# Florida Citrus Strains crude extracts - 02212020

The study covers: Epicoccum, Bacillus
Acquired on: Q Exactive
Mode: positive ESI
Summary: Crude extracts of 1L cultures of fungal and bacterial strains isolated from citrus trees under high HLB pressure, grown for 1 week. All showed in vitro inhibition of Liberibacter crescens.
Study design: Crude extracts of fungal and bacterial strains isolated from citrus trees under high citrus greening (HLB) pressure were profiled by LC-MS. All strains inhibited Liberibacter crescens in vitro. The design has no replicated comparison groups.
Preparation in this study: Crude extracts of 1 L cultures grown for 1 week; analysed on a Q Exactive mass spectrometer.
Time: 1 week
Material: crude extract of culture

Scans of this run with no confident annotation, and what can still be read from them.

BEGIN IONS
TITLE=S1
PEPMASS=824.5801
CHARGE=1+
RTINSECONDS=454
85.1021 21 C6H13+
87.0450 32 C4H7O2+
89.0606 100 C4H9O2+
91.0553 4
93.0710 3
119.0864 3
121.0654 10 C8H9O+
131.0708 9 C6H11O3+
133.0865 67 C6H13O3+
135.0812 5 C9H11O+
147.0813 8 C10H11O+
149.0964 8 C10H13O+
163.1124 6 C11H15O+
165.0918 8 C10H13O2+
175.0977 7 C8H15O4+
177.0893 15
177.1128 20 C8H17O4+
191.1073 4 C12H15O2+
193.1226 4
207.1002 13
211.1345 3
221.1393 3
261.2221 26 C18H29O+
283.1525 4
287.2372 4
305.2489 24 C20H33O2+
349.2733 5
407.2203 25
END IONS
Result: Ion C42H82NO14+, likely [M+NH4]+ of C42H78O14; structure open. (p = 0.86).
Candidates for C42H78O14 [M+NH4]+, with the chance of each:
0.13 CCCCCCCCCCc1ccc(OCCOCCOCCOCCOCCOCCOCCOCCOCCOCCOCCOCCOCCO)cc1 (in silico)
0.87 something else

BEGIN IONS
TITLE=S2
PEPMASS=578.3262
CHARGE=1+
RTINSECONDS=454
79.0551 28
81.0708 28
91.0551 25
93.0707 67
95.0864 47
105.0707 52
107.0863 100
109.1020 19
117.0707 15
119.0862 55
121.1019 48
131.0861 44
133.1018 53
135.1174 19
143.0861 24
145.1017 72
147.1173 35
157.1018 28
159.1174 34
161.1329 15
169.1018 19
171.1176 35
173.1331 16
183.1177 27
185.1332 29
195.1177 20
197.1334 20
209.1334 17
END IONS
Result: Formula candidates: C31H49NO7P+, score 0.68. The first would be C31H48NO7P as [M+H]+. If C31H49NO7P+: assigned ions: 209.1334 C16H17+, 197.1334 C15H17+, 195.1177 C15H15+, 185.1332 C14H17+, 183.1177 C14H15+, 173.1331 C13H17+, 171.1176 C13H15+, 169.1018 C13H13+, 161.1329 C12H17+, 159.1174 C12H15+, 157.1018 C12H13+, 147.1173 C11H15+, 145.1017 C11H13+, 143.0861 C11H11+, 135.1174 C10H15+, 133.1018 C10H13+, 131.0861 C10H11+, 121.1019 C9H13+, 119.0862 C9H11+, 117.0707 C9H9+, 109.1020 C8H13+, 107.0863 C8H11+, 105.0707 C8H9+, 95.0864 C7H11+, 93.0707 C7H9+, 91.0551 C7H7+, 81.0708 C6H9+, 79.0551 C6H7+. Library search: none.

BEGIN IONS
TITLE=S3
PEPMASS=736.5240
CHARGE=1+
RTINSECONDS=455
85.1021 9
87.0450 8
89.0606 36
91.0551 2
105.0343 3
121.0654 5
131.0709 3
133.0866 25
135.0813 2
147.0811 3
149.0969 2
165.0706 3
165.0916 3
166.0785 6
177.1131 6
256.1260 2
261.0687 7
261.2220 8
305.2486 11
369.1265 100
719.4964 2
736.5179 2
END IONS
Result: By mass alone: 133.0866 C6H13O3+, 121.0654 C8H9O+, 89.0606 C4H9O2+, 87.0450 C4H7O2+, 85.1021 C6H13+. No formula scored well. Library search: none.
